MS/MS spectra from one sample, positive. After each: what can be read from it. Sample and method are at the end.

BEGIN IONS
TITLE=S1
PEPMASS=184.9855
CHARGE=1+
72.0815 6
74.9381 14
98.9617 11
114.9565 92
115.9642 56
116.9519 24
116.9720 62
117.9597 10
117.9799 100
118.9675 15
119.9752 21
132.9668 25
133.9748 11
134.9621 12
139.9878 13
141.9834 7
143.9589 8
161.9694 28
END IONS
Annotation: Reads as inorganic or metal-containing ion. A better scan would help confirm this. Confidence 0.78. RT = 486 s

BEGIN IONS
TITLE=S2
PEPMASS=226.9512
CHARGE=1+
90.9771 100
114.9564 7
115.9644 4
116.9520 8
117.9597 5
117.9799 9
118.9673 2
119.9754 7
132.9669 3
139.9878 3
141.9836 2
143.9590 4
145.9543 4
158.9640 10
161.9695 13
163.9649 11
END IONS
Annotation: Reads as inorganic or metal-containing ion. Confidence 0.80. RT = 487 s

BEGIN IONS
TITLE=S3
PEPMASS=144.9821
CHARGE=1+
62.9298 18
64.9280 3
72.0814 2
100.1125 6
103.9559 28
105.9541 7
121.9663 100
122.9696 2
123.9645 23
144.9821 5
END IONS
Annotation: Reads as inorganic or metal-containing ion. Confidence 0.80. RT = 488 s

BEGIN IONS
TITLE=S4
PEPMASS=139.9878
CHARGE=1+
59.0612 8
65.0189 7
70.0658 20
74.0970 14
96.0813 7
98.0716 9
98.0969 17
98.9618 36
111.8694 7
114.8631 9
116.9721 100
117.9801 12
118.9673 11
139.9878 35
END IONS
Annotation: Reads as inorganic or metal-containing ion. Confidence 0.80. RT = 489 s

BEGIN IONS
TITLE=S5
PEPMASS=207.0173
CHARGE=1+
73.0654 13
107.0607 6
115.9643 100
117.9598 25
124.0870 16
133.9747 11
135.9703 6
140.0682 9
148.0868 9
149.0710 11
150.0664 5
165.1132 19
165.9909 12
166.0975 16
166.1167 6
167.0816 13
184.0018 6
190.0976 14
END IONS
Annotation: Reads as inorganic or metal-containing ion. A better scan would help confirm this. Confidence 0.78. RT = 496 s

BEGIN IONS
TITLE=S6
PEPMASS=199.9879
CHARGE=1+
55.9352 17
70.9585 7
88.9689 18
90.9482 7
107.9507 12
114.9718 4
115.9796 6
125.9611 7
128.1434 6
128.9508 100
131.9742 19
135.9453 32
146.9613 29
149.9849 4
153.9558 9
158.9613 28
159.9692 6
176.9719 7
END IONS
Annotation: Reads as inorganic or metal-containing ion. Confidence 0.80. RT = 502 s

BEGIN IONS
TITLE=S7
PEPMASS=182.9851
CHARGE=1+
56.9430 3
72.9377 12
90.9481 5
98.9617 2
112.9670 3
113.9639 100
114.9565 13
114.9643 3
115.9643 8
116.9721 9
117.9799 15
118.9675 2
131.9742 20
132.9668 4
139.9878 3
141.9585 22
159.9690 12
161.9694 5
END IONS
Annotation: Reads as inorganic or metal-containing ion. Confidence 0.80. RT = 503 s

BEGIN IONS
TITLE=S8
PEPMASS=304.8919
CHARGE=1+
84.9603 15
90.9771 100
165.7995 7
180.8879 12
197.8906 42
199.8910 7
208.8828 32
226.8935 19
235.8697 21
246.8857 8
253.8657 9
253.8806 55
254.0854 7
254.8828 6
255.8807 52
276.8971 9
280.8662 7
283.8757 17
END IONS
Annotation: Reads as inorganic or metal-containing ion. Confidence 0.80. RT = 504 s

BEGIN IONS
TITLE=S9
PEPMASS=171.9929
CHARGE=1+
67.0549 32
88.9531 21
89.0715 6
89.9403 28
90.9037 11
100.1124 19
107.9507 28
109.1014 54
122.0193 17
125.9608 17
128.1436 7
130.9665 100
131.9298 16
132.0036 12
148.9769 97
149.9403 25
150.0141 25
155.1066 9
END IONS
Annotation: Probably not a sample metabolite as such: iron adduct ion, FeC4H8N2O2+. Confidence 0.95. RT = 505 s

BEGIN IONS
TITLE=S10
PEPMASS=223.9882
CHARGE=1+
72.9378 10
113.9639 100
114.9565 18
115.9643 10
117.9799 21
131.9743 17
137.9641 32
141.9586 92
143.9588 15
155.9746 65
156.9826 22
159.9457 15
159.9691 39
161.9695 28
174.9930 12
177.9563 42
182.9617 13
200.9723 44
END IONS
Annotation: Reads as inorganic or metal-containing ion. Confidence 0.80. RT = 507 s

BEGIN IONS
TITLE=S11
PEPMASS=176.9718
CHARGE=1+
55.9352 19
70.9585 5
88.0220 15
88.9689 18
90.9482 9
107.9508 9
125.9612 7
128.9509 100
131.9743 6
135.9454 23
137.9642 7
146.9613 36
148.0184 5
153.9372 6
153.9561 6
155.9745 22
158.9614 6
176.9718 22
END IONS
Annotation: Reads as inorganic or metal-containing ion. Confidence 0.80. RT = 508 s

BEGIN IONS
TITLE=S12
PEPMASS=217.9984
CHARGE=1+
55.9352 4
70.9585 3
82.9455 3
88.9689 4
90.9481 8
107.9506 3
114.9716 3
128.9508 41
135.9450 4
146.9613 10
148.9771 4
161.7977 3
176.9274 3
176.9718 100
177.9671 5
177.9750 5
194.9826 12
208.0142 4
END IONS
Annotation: Reads as inorganic or metal-containing ion. Confidence 0.80. RT = 508 s

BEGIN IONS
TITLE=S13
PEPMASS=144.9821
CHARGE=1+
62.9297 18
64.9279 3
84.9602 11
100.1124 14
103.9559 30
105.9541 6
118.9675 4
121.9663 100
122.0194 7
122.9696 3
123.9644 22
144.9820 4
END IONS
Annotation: Reads as inorganic or metal-containing ion. Confidence 0.80. RT = 510 s

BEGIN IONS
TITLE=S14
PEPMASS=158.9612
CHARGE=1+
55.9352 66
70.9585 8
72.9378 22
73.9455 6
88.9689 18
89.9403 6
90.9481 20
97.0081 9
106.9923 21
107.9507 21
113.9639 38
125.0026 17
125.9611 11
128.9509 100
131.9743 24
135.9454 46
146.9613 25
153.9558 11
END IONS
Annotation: Reads as inorganic or metal-containing ion. Confidence 0.80. RT = 510 s

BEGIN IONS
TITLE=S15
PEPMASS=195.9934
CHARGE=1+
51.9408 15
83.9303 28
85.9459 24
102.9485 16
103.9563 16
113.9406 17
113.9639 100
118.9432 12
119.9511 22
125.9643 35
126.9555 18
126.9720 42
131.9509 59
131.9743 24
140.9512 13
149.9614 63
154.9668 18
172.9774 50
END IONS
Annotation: Reads as inorganic or metal-containing ion. Confidence 0.80. RT = 510 s

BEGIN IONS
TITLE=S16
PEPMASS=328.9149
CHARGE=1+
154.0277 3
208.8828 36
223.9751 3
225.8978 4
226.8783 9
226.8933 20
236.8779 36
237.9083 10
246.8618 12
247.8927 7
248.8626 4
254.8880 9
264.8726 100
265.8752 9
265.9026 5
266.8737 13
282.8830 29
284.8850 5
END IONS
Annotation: Reads as inorganic or metal-containing ion. Confidence 0.80. RT = 511 s

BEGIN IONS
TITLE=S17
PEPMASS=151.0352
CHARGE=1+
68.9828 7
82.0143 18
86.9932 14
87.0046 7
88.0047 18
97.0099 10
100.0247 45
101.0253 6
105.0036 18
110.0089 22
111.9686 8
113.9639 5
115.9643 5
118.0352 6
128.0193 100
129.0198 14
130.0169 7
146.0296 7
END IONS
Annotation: Probably not a sample metabolite as such: magnesium adduct ion, MgC5H7N2O2+. Confidence 0.79. RT = 512 s

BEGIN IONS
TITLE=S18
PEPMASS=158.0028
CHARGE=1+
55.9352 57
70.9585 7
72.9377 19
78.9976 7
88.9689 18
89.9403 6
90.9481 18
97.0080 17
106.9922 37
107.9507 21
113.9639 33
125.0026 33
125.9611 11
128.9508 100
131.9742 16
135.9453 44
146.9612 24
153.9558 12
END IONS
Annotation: Reads as inorganic or metal-containing ion. Confidence 0.80. RT = 512 s

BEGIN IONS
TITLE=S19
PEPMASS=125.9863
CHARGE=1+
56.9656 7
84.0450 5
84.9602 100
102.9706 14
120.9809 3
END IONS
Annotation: Probably not a sample metabolite as such: calcium adduct ion, CaC3H4NO2+. Confidence 0.65. RT = 514 s

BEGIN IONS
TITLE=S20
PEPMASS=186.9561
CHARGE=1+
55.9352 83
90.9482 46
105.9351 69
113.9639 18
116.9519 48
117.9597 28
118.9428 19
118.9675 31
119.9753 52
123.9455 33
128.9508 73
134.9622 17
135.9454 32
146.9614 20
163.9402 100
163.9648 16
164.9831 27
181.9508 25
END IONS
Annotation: Reads as inorganic or metal-containing ion. Confidence 0.80. RT = 514 s

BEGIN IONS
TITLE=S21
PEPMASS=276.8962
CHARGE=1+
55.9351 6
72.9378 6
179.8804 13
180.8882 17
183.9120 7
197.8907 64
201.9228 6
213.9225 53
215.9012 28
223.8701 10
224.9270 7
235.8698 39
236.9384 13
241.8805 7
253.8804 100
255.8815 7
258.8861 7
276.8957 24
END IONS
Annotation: Reads as inorganic or metal-containing ion. Confidence 0.80. RT = 515 s

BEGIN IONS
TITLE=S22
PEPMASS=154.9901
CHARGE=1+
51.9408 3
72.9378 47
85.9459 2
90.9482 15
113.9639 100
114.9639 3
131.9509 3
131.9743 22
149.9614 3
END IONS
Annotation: Reads as inorganic or metal-containing ion. Confidence 0.80. RT = 517 s

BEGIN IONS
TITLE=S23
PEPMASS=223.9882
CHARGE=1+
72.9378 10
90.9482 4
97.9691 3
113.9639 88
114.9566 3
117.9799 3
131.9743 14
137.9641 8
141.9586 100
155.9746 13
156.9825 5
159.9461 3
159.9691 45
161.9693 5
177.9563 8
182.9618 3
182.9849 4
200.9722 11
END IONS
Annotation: Reads as inorganic or metal-containing ion. Confidence 0.80. RT = 517 s

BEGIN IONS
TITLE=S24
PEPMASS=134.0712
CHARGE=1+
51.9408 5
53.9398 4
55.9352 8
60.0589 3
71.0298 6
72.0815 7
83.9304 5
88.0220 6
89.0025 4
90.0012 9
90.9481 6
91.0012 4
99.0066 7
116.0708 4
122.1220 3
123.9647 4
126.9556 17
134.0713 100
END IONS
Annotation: Best ion formula, uncertain: C7H8N3+. This spectrum alone may not be enough to confirm it. RT = 517 s

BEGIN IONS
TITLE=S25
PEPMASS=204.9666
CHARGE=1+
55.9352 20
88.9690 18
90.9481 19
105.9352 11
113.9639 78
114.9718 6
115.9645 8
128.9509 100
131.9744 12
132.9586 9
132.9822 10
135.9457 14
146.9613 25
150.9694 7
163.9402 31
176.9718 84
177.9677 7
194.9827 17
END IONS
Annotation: Reads as inorganic or metal-containing ion. Confidence 0.80. RT = 518 s

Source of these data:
MS platform: Q Exactive
Study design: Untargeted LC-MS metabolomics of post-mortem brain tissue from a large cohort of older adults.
Run type: blank
Dataset: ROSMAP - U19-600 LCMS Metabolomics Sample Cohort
Tags: brain
